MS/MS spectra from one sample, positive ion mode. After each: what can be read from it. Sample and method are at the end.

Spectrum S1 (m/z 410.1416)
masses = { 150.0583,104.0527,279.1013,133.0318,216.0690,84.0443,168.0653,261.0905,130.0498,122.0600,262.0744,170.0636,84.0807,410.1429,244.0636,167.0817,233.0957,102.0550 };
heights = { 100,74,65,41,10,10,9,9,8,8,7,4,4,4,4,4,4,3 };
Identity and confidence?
[M+H]+ of C15H27N3O6S2; a weak lead is Glu-Met-Met, CSCCC(NC(=O)C(CCSC)NC(=O)C(N)CCC(=O)O)C(=O)O or something close to it. Estimated probability 0.51. Elutes at 2.7 min.
Peak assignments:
  84.0443 C4H6NO+
  84.0807 C5H10N+
  104.0527 C4H10NS+
  122.0600 C7H8NO+
  130.0498 C5H8NO3+
  133.0318 C5H9O2S+
  150.0583 C5H12NO2S+
  168.0653 C8H10NO3+
  170.0636 C8H12NOS+
  216.0690 C9H14NO3S+ (C6H14N2O3S lost)
  261.0905 C10H17N2O4S+ (C5H11NO2S lost)
  262.0744 C10H16NO5S+ (C5H12N2OS lost)
  279.1013 C10H19N2O5S+ (C5H9NOS lost)
  410.1429 precursor

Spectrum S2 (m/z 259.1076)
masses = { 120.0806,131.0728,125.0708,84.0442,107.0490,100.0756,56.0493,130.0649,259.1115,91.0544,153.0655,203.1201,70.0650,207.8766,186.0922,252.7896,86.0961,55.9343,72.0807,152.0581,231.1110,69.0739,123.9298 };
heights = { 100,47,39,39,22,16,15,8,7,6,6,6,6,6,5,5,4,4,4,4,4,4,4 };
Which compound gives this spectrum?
Tentative composition C14H15N2O3+. Estimated probability 0.66. Elutes at 2.6 min.
Peak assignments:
  56.0493 C3H6N+
  70.0650 C4H8N+ (C10H7NO3 lost)
  72.0807 C4H10N+ (C10H5NO3 lost)
  84.0442 C4H6NO+ (C10H9NO2 lost)
  91.0544 C7H7+ (C7H8N2O3 lost)
  100.0756 C5H10NO+ (C9H5NO2 lost)
  107.0490 C7H7O+ (C7H8N2O2 lost)
  120.0806 C8H10N+ (C6H5NO3 lost)
  125.0708 C6H9N2O+ (C8H6O2 lost)
  130.0649 C9H8N+ (C5H7NO3 lost)
  131.0728 C9H9N+•
  153.0655 C7H9N2O2+ (C7H6O lost)

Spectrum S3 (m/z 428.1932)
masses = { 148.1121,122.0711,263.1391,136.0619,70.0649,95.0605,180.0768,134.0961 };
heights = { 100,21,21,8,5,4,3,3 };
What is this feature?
Formula candidates: C21H26N5O5+ (79% of fragment height). Top candidate: [M+H]+ of C21H25N5O5. Assuming C21H26N5O5+: assigned ions: 263.1391 C14H19N2O3+, 148.1121 C10H14N+, 136.0619 C5H6N5+, 122.0711 C6H8N3+, 95.0605 C5H7N2+, 70.0649 C4H8N+. Elutes at 2.6 min.

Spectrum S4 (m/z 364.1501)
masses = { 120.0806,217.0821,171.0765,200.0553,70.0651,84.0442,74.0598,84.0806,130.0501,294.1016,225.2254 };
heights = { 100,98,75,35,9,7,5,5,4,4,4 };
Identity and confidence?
C17H22N3O6+; most likely C17H21N3O6 as [M+H]+. No structure assigned. Estimated probability 0.71. Elutes at 2.7 min.
Peak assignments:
  70.0651 C4H8N+
  74.0598 C3H8NO+
  84.0442 C4H6NO+
  84.0806 C5H10N+
  120.0806 C8H10N+
  130.0501 C5H8NO3+
  171.0765 C7H11N2O3+ (C10H11NO3 lost)
  200.0553 C8H10NO5+ (C9H12N2O lost)
  217.0821 C8H13N2O5+ (C9H9NO lost)
Candidates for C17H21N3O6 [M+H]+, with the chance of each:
  COC(=O)C=CC(=O)NCC(NC(=O)C(N)Cc1ccccc1)C(=O)O 12%
  NC(Cc1ccccc1)C(=O)NC(CN1C(=O)CCC1C(=O)O)C(=O)O (in silico) 3%
  C=C(NC(=O)C(N)Cc1ccccc1)C(=O)NC(CCC(=O)O)C(=O)O (in silico) 3%
  other 82%

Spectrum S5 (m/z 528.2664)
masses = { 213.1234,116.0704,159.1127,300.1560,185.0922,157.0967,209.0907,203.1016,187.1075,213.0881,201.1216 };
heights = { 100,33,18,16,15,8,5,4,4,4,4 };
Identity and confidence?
Formula candidates: C23H38N5O9+ (83% of fragment height). Fragments with one fitting formula: 159.1127 C7H15N2O2+, 157.0967 C7H13N2O2+, 116.0704 C5H10NO2+. Elutes at 2.6 min.

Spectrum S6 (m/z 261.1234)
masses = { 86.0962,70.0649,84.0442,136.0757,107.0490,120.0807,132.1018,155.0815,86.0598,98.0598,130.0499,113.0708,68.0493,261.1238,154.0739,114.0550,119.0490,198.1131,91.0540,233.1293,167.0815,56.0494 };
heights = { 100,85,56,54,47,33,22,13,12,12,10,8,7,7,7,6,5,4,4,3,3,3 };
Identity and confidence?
Likely cyclo(tyrosyl-prolyl), O=C1NC(Cc2ccc(O)cc2)C(=O)N2CCCC12 or a close isomer (C14H16N2O3, [M+H]+). Estimated probability 0.71. Elutes at 2.7 min.
Peak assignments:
  68.0493 C4H6N+ (C10H11NO3 lost)
  70.0649 C4H8N+ (C10H9NO3 lost)
  84.0442 C4H6NO+ (C10H11NO2 lost)
  86.0598 C4H8NO+ (C10H9NO2 lost)
  86.0962 C5H12N+ (C9H5NO3 lost)
  91.0540 C7H7+ (C7H10N2O3 lost)
  98.0598 C5H8NO+ (C9H9NO2 lost)
  107.0490 C7H7O+ (C7H10N2O2 lost)
  113.0708 C5H9N2O+ (C9H8O2 lost)
  114.0550 C5H8NO2+ (C9H9NO lost)
  119.0490 C8H7O+ (C6H10N2O2 lost)
  120.0807 C8H10N+ (C6H7NO3 lost)
  130.0499 C5H8NO3+ (C9H9N lost)
  136.0757 C8H10NO+ (C6H7NO2 lost)
  155.0815 C7H11N2O2+ (C7H6O lost)
  261.1238 precursor
Candidates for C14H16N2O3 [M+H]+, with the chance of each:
  cyclo(Phe-4-Hyp), O=C1C(Cc2ccccc2)N=C(O)C2CC(O)CN12 28%
  cyclo(tyrosyl-prolyl), O=C1NC(Cc2ccc(O)cc2)C(=O)N2CCCC12 25%
  cyclo(-L-Phe-D-6-Hyp), O=C1C(Cc2ccccc2)N=C(O)C2(O)CCCN12 12%
  other 35%

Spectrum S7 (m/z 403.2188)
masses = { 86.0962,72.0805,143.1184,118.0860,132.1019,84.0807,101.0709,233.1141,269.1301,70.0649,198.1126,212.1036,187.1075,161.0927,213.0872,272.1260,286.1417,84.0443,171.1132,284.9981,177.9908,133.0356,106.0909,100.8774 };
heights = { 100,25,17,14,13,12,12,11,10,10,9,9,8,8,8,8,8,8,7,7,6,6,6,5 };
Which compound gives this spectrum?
C17H31N4O7+; most likely C17H30N4O7 as [M+H]+. No structure assigned. This scan alone may not settle the call. Estimated probability 0.77. Elutes at 2.7 min.
Peak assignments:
  70.0649 C4H8N+
  72.0805 C4H10N+
  84.0443 C4H6NO+
  84.0807 C5H10N+
  86.0962 C5H12N+
  101.0709 C4H9N2O+
  118.0860 C5H12NO2+
  132.1019 C6H14NO2+
  143.1184 C7H15N2O+
  161.0927 C6H13N2O3+
  171.1132 C8H15N2O2+
  187.1075 C8H15N2O3+
  198.1126 C10H16NO3+
  213.0872 C9H13N2O4+ (C8H18N2O3 lost)

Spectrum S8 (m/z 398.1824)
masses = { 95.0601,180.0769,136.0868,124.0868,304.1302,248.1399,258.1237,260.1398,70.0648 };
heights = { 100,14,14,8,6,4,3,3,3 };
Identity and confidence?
C20H24N5O4+; most likely C20H23N5O4 as [M+H]+. No structure assigned. Estimated probability 0.89. Elutes at 2.7 min.
Peak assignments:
  95.0601 C5H7N2+
  124.0868 C6H10N3+
  136.0868 C7H10N3+
  180.0769 C8H10N3O2+
  248.1399 C13H18N3O2+ (C7H6N2O2 lost)

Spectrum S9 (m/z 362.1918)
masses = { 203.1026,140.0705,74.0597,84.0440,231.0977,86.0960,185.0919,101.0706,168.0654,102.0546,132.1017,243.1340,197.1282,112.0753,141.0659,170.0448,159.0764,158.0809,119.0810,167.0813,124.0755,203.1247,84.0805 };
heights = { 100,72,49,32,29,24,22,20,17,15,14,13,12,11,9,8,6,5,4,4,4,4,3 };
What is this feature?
[M+H]+ of C15H27N3O7; a weak lead is Thr-Glu-Ile, CCC(C)C(NC(=O)C(CCC(=O)O)NC(=O)C(N)C(C)O)C(=O)O or something close to it. Likely class: Polypeptides. Estimated probability 0.51. Elutes at 2.6 min.
Peak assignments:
  74.0597 C3H8NO+
  84.0440 C4H6NO+
  86.0960 C5H12N+
  101.0706 C4H9N2O+
  102.0546 C4H8NO2+
  112.0753 C6H10NO+
  119.0810 C4H11N2O2+
  124.0755 C7H10NO+
  132.1017 C6H14NO2+
  140.0705 C7H10NO2+
  141.0659 C6H9N2O2+
  158.0809 C7H12NO3+
  159.0764 C6H11N2O3+
  167.0813 C8H11N2O2+ (C7H17NO5 lost)
  168.0654 C8H10NO3+ (C7H18N2O4 lost)
  170.0448 C7H8NO4+ (C8H20N2O3 lost)
  185.0919 C8H13N2O3+ (C7H15NO4 lost)
  197.1282 C10H17N2O2+ (C5H11NO5 lost)
  203.1026 C8H15N2O4+ (C7H13NO3 lost)
  231.0977 C9H15N2O5+ (C6H13NO2 lost)
  243.1340 C11H19N2O4+ (C4H9NO3 lost)
Candidates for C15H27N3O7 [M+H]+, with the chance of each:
  Thr-Glu-Leu, CC(C)CC(NC(=O)C(CCC(=O)O)NC(=O)C(N)C(C)O)C(=O)O 25%
  Thr-Glu-Ile, CCC(C)C(NC(=O)C(CCC(=O)O)NC(=O)C(N)C(C)O)C(=O)O 9%
  other 66%

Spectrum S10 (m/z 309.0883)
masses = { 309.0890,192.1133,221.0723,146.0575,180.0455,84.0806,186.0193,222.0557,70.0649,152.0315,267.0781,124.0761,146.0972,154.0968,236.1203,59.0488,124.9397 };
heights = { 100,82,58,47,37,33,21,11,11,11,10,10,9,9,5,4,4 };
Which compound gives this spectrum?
Losses from the precursor: C2H2O to 267.0781, C5H7NO3 to 180.0455. Fragments with one fitting formula: 124.0761 C7H10NO+, 84.0806 C5H10N+, 70.0649 C4H8N+, 59.0488 C3H7O+. Elutes at 2.6 min.

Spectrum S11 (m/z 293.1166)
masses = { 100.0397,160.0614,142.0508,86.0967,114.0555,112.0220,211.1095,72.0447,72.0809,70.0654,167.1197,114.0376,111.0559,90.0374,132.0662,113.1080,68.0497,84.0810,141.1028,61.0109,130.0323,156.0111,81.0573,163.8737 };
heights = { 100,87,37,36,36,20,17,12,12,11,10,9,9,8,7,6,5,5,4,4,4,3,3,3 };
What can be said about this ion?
C11H21N2O5S+; most likely C11H20N2O5S as [M+H]+. No structure assigned. This scan alone may not settle the call. Estimated probability 0.73. Elutes at 2.6 min.
Peak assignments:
  68.0497 C4H6N+
  70.0654 C4H8N+
  72.0447 C3H6NO+
  72.0809 C4H10N+
  84.0810 C5H10N+
  86.0967 C5H12N+
  90.0374 C3H8NS+
  100.0397 C4H6NO2+ (C7H15NO3S lost)
  111.0559 C5H7N2O+ (C6H14O4S lost)
  112.0220 C5H6NS+ (C6H15NO5 lost)
  113.1080 C6H13N2+ (C5H8O5S lost)
  114.0376 C5H8NS+ (C6H13NO5 lost)
  114.0555 C5H8NO2+ (C6H13NO3S lost)
  132.0662 C5H10NO3+ (C6H11NO2S lost)
  141.1028 C7H13N2O+ (C4H8O4S lost)

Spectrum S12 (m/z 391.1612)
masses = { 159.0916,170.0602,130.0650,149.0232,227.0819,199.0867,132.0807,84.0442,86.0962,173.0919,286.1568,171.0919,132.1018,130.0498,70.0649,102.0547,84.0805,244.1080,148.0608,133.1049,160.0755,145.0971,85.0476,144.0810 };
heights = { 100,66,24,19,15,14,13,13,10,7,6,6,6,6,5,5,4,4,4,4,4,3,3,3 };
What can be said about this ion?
[M+H]+ of C18H22N4O6; a weak lead is NC(Cc1c[nH]c2ccccc12)C(=O)NCC(=O)NC(CCC(=O)O)C(=O)O or something close to it. Estimated probability 0.66. Elutes at 2.6 min.
Peak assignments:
  70.0649 C4H8N+
  84.0442 C4H6NO+
  84.0805 C5H10N+
  86.0962 C5H12N+
  102.0547 C4H8NO2+
  130.0498 C5H8NO3+
  130.0650 C9H8N+
  132.0807 C9H10N+
  132.1018 C6H14NO2+
  149.0232 C8H5O3+
  159.0916 C10H11N2+
  170.0602 C11H8NO+
  171.0919 C11H11N2+
  173.0919 C7H13N2O3+
  199.0867 C12H11N2O+ (C6H12N2O5 lost)
  227.0819 C13H11N2O2+ (C5H12N2O4 lost)
Candidates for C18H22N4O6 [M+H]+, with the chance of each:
  NC(Cc1c[nH]c2ccccc12)C(=O)NCC(=O)NC(CCC(=O)O)C(=O)O 66%
  other 34%

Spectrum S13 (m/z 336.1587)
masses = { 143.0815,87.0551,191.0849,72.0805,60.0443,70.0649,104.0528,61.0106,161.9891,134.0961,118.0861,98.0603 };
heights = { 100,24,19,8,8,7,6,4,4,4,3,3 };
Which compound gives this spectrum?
[M+H]+ of C13H25N3O5S; a weak lead is Ser-Met-Val, CSCCC(NC(=O)C(N)CO)C(=O)NC(C(=O)O)C(C)C or something close to it. Estimated probability 0.51. Elutes at 2.6 min.
Peak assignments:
  60.0443 C2H6NO+
  70.0649 C4H8N+
  72.0805 C4H10N+
  87.0551 C3H7N2O+
  104.0528 C4H10NS+
  143.0815 C6H11N2O2+ (C7H15NO3S lost)
  191.0849 C7H15N2O2S+ (C6H11NO3 lost)
Candidates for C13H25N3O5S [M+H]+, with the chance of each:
  Ser-Met-Val, CSCCC(NC(=O)C(N)CO)C(=O)NC(C(=O)O)C(C)C 42%
  other 58%

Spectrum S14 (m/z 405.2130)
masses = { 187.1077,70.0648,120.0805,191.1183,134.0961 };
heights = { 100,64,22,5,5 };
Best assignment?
C20H29N4O5+; most likely C20H28N4O5 as [M+H]+. No structure assigned. Estimated probability 0.80. Elutes at 2.6 min.
Peak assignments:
  70.0648 C4H8N+
  120.0805 C8H10N+
  134.0961 C9H12N+
  187.1077 C8H15N2O3+
  191.1183 C11H15N2O+
Candidates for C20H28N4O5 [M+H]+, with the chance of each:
  CC(N)C(=O)NC(Cc1ccccc1)C(=O)N1CCCC1C(=O)NC(C)C(=O)O 25%
  CC(NC(=O)C1CCCN1C(=O)C(C)NC(=O)C(N)Cc1ccccc1)C(=O)O (in silico) 9%
  other 66%

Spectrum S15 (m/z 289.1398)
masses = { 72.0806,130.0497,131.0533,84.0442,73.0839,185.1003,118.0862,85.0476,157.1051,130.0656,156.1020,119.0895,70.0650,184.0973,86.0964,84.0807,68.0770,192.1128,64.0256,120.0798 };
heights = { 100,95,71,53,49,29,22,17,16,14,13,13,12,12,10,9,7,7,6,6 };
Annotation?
Tentative composition C12H21N2O6+. Estimated probability 0.79. Elutes at 2.7 min.
Peak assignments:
  70.0650 C4H8N+
  72.0806 C4H10N+
  84.0442 C4H6NO+
  84.0807 C5H10N+
  86.0964 C5H12N+
  118.0862 C5H12NO2+ (C7H9NO4 lost)
  120.0798 C8H10N+ (C4H11NO6 lost)
  130.0497 C5H8NO3+ (C7H13NO3 lost)
  130.0656 C9H8N+ (C3H13NO6 lost)
  156.1020 C8H14NO2+ (C4H7NO4 lost)
  184.0973 C9H14NO3+ (C3H7NO3 lost)
Candidates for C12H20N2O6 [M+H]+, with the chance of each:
  CCCC(NC(=O)CCC(NC(C)=O)C(=O)O)C(=O)O 9%
  CC(=O)NC(CCC(=O)NC(C(=O)O)C(C)C)C(=O)O (in silico) 4%
  2-[[(2R)-2-acetamidopentanoyl]amino]pentanedioic acid, CCCC(NC(C)=O)C(=O)NC(CCC(=O)O)C(=O)O 4%
  other 83%

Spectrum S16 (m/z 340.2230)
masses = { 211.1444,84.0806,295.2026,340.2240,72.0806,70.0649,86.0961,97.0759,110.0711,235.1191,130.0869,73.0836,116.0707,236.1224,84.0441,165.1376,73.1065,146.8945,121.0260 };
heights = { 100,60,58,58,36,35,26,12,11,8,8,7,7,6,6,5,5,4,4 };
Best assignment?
Tentative composition C17H30N3O4+. Estimated probability 0.65. Elutes at 2.7 min.
Peak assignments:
  70.0649 C4H8N+
  72.0806 C4H10N+
  84.0441 C4H6NO+
  84.0806 C5H10N+
  86.0961 C5H12N+
  97.0759 C5H9N2+
  110.0711 C5H8N3+
  116.0707 C5H10NO2+
  130.0869 C6H12NO2+
  165.1376 C10H17N2+ (C7H13NO4 lost)
  211.1444 C11H19N2O2+ (C6H11NO2 lost)
  340.2240 precursor

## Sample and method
Sample origin: Amycolatopsis japonicum
MS platform: Orbitrap ID-X
Preparation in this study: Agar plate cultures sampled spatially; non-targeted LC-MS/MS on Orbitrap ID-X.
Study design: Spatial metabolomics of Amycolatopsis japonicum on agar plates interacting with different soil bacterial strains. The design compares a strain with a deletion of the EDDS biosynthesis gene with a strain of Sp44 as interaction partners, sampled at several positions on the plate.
Setting: agar plate
Project: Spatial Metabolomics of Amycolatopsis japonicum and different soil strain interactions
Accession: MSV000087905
